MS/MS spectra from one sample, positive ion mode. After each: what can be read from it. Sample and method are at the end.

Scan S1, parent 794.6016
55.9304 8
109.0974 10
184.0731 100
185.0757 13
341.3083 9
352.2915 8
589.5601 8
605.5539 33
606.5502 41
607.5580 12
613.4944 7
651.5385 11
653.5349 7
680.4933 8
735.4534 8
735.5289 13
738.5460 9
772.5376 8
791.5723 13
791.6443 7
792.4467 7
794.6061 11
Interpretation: A weak lead: PC O-38:5, C46H84NO7P, [M+H]+. Estimated probability 0.58. Elutes at 545 s.
Peak assignments: 680.4933 = C39H71NO6P+ | 735.5289 = C43H76O7P+ loss of C3H9N | 738.5460 = C42H77NO7P+ loss of C4H8 | 794.6061 = C46H85NO7P+ (precursor)

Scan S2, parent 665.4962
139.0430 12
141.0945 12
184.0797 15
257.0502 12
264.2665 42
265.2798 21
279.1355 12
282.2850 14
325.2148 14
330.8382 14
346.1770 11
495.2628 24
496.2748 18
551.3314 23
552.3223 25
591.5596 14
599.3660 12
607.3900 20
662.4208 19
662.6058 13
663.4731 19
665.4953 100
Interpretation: Best ion formula, uncertain: C35H71NO8P+. What was isolated is the M+1 isotope of that ion. Elutes at 571 s.

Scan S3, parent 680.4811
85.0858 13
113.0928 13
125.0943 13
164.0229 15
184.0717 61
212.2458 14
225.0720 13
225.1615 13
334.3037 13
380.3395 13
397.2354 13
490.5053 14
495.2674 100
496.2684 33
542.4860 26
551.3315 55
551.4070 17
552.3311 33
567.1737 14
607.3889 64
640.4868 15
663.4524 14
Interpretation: Best ion formula, uncertain: C42H67NO4P+. Likely class: Organic phosphoric acids and derivatives. A better scan would help confirm this. Estimated probability 0.84. Elutes at 544 s.
Peak assignments: 125.0943 = C8H13O+ | 495.2674 = C30H40O4P+ | 551.3315 = C34H48O4P+ | 607.3889 = C38H56O4P+ loss of C4H11N | 663.4524 = C42H64O4P+ loss of NH3

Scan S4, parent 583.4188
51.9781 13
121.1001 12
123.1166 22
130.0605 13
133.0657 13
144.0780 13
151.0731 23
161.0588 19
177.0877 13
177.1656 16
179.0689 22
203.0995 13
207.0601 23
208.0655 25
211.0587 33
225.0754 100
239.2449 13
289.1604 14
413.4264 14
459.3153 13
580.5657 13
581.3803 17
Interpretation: Best ion formula, uncertain: C33H59O8+. Another ion of the same compound would help confirm this. Elutes at 616 s.

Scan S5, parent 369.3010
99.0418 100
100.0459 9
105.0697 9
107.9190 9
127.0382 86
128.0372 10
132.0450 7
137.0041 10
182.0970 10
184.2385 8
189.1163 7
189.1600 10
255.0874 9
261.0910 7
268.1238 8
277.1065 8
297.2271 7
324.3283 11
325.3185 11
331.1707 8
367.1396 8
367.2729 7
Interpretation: Best ion formula, uncertain: C22H41O4+. A better scan would help confirm this. Some main peaks are unassigned, so the spectrum may be mixed. Elutes at 589 s.

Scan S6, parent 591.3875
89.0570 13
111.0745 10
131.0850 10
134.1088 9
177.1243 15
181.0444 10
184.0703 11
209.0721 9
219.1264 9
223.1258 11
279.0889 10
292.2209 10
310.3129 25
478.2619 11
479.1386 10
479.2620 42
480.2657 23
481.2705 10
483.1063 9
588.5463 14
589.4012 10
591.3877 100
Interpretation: Best ion formula, uncertain: C34H55O8+. A better scan would help confirm this. Elutes at 575 s.

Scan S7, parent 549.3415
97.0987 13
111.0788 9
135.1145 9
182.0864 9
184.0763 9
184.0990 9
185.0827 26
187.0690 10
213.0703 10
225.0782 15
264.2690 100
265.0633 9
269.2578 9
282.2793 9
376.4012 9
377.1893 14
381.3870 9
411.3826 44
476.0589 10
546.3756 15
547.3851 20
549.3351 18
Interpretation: Best ion formula, uncertain: C29H50NaO8+. Another ion of the same compound would help confirm this. Some main peaks are unassigned, so the spectrum may be mixed. Elutes at 570 s.

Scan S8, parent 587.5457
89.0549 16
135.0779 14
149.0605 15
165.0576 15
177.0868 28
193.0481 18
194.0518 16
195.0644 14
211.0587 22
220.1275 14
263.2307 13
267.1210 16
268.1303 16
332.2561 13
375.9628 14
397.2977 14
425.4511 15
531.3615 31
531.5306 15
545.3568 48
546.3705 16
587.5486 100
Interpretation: Composition C36H72N2NaO2+; not identified further. Another ion of the same compound would help confirm this. Elutes at 615 s.

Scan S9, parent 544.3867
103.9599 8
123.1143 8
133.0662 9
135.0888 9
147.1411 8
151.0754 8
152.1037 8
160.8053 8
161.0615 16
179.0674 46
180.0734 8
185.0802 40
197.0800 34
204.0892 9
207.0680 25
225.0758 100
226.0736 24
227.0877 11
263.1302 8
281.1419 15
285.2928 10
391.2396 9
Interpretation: Best ion formula, uncertain: C29H54NO8+. A better scan would help confirm this. Estimated probability 0.72. Elutes at 561 s.
Peak assignments: 151.0754 = C9H11O2+ | 185.0802 = C9H13O4+ | 197.0800 = C10H13O4+ | 225.0758 = C11H13O5+

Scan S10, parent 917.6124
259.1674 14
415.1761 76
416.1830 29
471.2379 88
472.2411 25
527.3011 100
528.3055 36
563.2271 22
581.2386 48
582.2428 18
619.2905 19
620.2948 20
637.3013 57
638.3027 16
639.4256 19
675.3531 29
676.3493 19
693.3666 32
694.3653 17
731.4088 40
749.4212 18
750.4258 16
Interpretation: [M+H]+ of C56H84O10; best candidate, uncertain: CC(C)(C)c1cc(CCC(=O)OCC(CO)(COC(=O)CCc2cc(C(C)(C)C)c(O)c(C(C)(C)C)c2)COC(=O)CCc2cc(C(C)(C)C)c(O)c(C(C)(C)C)c2)cc(C(C)(C)C)c1O. A better scan would help confirm this. Estimated probability 0.65. Elutes at 607 s.
Peak assignments: 259.1674 = C17H23O2+ | 415.1761 = C23H27O7+ | 471.2379 = C27H35O7+ | 527.3011 = C31H43O7+ | 563.2271 = C32H35O9+ | 581.2386 = C32H37O10+ | 619.2905 = C36H43O9+ | 637.3013 = C36H45O10+ | 639.4256 = C39H59O7+ | 675.3531 = C40H51O9+ | 693.3666 = C40H53O10+ | 731.4088 = C44H59O9+ | 749.4212 = C44H61O10+
Possible structures for C56H84O10 [M+H]+ (probability): CC(C)(C)c1cc(CCC(=O)OCC(CO)(COC(=O)CCc2cc(C(C)(C)C)c(O)c(C(C)(C)C)c2)COC(=O)CCc2cc(C(C)(C)C)c(O)c(C(C)(C)C)c2)cc(C(C)(C)C)c1O 0.65 | none of these 0.35

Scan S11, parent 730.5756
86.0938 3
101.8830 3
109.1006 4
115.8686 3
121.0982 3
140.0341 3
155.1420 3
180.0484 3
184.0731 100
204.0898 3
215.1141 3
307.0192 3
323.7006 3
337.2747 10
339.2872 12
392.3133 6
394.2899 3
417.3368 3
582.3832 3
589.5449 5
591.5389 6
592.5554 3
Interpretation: Best ion formula, uncertain: C41H81NO7P+. Likely class: Glycerophospholipids. Estimated probability 0.81. Elutes at 531 s.
Peak assignments: 339.2872 = C21H39O3+ | 392.3133 = C24H42NO3+

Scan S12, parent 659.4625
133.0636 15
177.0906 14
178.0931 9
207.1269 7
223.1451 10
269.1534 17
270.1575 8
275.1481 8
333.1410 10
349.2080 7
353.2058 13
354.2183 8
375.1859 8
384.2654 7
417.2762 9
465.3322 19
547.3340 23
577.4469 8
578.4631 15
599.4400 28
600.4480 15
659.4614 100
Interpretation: Ion C36H64N2NaO7+, likely [M+Na]+ of C36H64N2O7; structure open. A better scan would help confirm this. Estimated probability 0.80. Elutes at 584 s.
Peak assignments: 133.0636 = C9H9O+ | 177.0906 = C11H13O2+ | 269.1534 = C18H21O2+ | 275.1481 = C13H23O6+ | 375.1859 = C18H28N2NaO5+ | 417.2762 = C24H37N2O4+ | 547.3340 = C28H48N2NaO7+ | 659.4614 = C36H64N2NaO7+ (precursor)

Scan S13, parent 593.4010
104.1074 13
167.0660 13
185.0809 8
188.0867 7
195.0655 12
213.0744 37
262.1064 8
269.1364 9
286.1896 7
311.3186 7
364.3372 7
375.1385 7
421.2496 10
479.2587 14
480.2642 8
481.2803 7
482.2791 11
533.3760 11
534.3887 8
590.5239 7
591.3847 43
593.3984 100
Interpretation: Composition C32H58NaO8+; not identified further. A better scan would help confirm this. Elutes at 607 s.

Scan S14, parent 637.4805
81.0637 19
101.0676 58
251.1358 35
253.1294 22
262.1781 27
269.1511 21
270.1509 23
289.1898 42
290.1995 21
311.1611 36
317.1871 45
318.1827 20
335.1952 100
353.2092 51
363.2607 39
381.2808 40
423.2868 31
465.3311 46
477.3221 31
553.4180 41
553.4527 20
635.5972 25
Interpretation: Best ion formula, uncertain: C36H65N2O7+. Another ion of the same compound would help confirm this. Estimated probability 0.68. Elutes at 585 s.
Peak assignments: 262.1781 = C16H24NO2+ | 289.1898 = C17H25N2O2+ | 318.1827 = C22H24NO+ | 335.1952 = C18H27N2O4+ | 381.2808 = C19H41O7+ | 423.2868 = C23H39N2O5+ | 465.3311 = C26H45N2O5+ | 477.3221 = C28H45O6+ | 553.4180 = C31H57N2O6+ loss of C5H8O | 553.4527 = C32H61N2O5+ loss of C4H4O2

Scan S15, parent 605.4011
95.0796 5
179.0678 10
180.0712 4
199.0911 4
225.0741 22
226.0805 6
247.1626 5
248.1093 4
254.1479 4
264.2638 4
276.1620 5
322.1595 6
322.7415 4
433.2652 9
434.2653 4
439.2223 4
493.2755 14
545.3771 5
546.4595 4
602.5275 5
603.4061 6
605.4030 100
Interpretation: Best ion formula, uncertain: C33H58NaO8+. A better scan would help confirm this. Elutes at 614 s.

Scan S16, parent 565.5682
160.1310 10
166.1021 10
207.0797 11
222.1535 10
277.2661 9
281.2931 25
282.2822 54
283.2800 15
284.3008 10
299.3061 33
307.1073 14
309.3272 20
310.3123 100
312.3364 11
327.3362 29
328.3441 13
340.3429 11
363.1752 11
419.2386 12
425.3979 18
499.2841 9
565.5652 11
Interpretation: Best ion formula, uncertain: C36H73N2O2+. Elutes at 621 s.

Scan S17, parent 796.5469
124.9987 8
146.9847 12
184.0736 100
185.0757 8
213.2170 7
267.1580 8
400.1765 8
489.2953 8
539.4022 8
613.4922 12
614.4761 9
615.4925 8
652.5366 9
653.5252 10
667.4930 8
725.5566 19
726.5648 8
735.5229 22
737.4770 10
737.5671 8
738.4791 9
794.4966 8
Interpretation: Ion C44H79NO9P+, likely [M+H]+ of C44H78NO9P; structure open. Likely class: Glycerophospholipids. Estimated probability 0.75. Elutes at 602 s.
Peak assignments: 124.9987 = C2H6O4P+ | 146.9847 = C4H4O4P+ | 267.1580 = C15H23O4+ | 400.1765 = C22H26NO6+ | 489.2953 = C25H46O7P+ | 539.4022 = C28H60O7P+ | 653.5252 = C39H74O5P+ | 737.4770 = C41H70O9P+ loss of C3H9N

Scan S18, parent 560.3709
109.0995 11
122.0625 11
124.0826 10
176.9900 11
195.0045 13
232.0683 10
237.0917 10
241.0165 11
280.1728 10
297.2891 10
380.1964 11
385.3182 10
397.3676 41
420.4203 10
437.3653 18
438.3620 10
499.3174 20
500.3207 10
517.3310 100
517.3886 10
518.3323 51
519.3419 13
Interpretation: A weak lead: PE 24:1, C29H56NO8P, [M+H-H2O]+. Estimated probability 0.58. Elutes at 533 s.
Peak assignments: 109.0995 = C8H13+ | 195.0045 = C5H8O6P+ | 237.0917 = C16H13O2+ | 397.3676 = C25H49O3+ | 420.4203 = C28H54NO+ | 499.3174 = C27H48O6P+ loss of C2H7NO | 517.3310 = C27H50O7P+ loss of C2H5N | 519.3419 = C27H52O7P+ loss of C2H3N

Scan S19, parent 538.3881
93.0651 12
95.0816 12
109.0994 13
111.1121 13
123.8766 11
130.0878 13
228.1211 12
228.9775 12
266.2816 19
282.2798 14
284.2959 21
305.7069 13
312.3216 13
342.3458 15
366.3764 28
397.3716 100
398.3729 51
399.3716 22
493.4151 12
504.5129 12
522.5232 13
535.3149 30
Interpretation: Best ion formula, uncertain: C27H57NO7P+. Elutes at 521 s.

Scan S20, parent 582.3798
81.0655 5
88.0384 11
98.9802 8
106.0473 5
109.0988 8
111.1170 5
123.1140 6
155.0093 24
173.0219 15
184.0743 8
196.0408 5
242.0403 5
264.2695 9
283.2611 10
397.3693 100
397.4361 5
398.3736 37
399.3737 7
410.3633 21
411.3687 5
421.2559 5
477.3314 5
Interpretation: A weak lead: LPS 22:0, C28H56NO9P, [M+H]+. Estimated probability 0.65. Elutes at 529 s.
Peak assignments: 88.0384 = C3H6NO2+ | 111.1170 = C8H15+ | 155.0093 = C3H8O5P+ | 242.0403 = C6H13NO7P+ | 264.2695 = C18H34N+ | 283.2611 = C18H35O2+ | 397.3693 = C25H49O3+ | 397.4361 = C27H57O+ | 410.3633 = C25H48NO3+ | 477.3314 = C25H50O6P+

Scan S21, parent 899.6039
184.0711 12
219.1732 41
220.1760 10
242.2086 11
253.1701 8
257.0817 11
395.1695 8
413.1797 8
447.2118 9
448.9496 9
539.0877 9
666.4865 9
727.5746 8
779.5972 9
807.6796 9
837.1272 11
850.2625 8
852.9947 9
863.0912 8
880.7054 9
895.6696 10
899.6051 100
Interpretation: Best ion formula, uncertain: C56H83O9+. Another ion of the same compound would help confirm this. Elutes at 606 s.

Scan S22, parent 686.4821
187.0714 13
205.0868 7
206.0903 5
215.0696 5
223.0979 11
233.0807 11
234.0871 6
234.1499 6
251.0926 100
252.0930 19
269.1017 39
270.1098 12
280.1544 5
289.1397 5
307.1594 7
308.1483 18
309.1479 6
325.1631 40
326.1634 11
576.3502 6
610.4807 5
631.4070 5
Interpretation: Best ion formula, uncertain: C37H68NO10+. Another ion of the same compound would help confirm this. Estimated probability 0.63. Elutes at 611 s.
Peak assignments: 205.0868 = C12H13O3+ | 215.0696 = C13H11O3+ | 233.0807 = C13H13O4+ | 234.1499 = C14H20NO2+ | 269.1017 = C13H17O6+ | 270.1098 = C16H16NO3+ | 280.1544 = C15H22NO4+ | 308.1483 = C16H22NO5+ | 309.1479 = C20H21O3+ | 325.1631 = C17H25O6+

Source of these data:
Organism listed for the study: Homo sapiens
Acquired on: maXis
Preparation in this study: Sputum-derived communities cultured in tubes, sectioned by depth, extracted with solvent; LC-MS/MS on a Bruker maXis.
Material: sputum culture section
Project: 3D WinCF Tubes
Keywords: cystic fibrosis
Repository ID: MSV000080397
